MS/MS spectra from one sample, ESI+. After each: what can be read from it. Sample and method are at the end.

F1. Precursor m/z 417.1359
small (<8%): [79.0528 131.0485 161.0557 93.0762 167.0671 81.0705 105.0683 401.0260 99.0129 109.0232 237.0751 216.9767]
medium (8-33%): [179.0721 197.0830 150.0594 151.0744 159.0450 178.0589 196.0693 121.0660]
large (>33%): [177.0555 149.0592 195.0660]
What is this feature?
Ion formula probably C18H25O11+. Confidence 0.82. RT = 3.9 min.
Peaks:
- 237.0751 C12H13O5+
- 195.0660 C10H11O4+
- 179.0721 C10H11O3+
- 177.0555 C10H9O3+
- 159.0450 C10H7O2+
- 151.0744 C9H11O2+
- 149.0592 C9H9O2+
- 131.0485 C9H7O+
- 121.0660 C8H9O+
- 105.0683 C8H9+
- 81.0705 C6H9+
- 79.0528 C6H7+

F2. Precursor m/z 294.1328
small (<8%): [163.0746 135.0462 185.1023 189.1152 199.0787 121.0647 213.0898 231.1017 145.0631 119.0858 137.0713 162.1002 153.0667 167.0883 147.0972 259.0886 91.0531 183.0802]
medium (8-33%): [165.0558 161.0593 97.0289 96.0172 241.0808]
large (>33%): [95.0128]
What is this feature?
Ion formula probably C15H20NO5+. Confidence 0.79. RT = 7.6 min.
Peaks:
- 231.1017 C14H15O3+
- 213.0898 C14H13O2+
- 165.0558 C9H9O3+
- 163.0746 C10H11O2+
- 161.0593 C10H9O2+
- 145.0631 C10H9O+
- 121.0647 C8H9O+
- 119.0858 C9H11+
- 97.0289 C5H5O2+
- 95.0128 C5H3O2+

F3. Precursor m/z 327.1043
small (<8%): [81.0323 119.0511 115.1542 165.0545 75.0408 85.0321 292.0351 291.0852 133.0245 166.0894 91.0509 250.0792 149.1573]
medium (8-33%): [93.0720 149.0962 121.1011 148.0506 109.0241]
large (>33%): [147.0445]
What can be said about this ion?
Ion formula probably C15H19O8+. Confidence 0.82. RT = 7.6 min.
Peaks:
- 291.0852 C15H15O6+
- 165.0545 C9H9O3+
- 149.0962 C10H13O+
- 147.0445 C9H7O2+
- 121.1011 C9H13+
- 81.0323 C5H5O+
Candidates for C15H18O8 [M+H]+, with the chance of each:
- O=C(C=Cc1ccccc1O)OC1OC(CO)C(O)C(O)C1O: 0.08
- Coumaroyl Hexoside, O=C(C=Cc1ccc(O)cc1)OC1OC(CO)C(O)C(O)C1O: 0.07
- 3-O-(cis-4-coumaroyl)-glucopyranose, O=C(C=Cc1ccc(O)cc1)OC1C(O)C(O)OC(CO)C1O: 0.03
- none of these: 0.82

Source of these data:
Organism or sample type: Myoporum platycarpum
MS platform: micrOTOF-Q II
Material: leaf extract
Setting: widespread
Phylogenetic clade: ag
Project: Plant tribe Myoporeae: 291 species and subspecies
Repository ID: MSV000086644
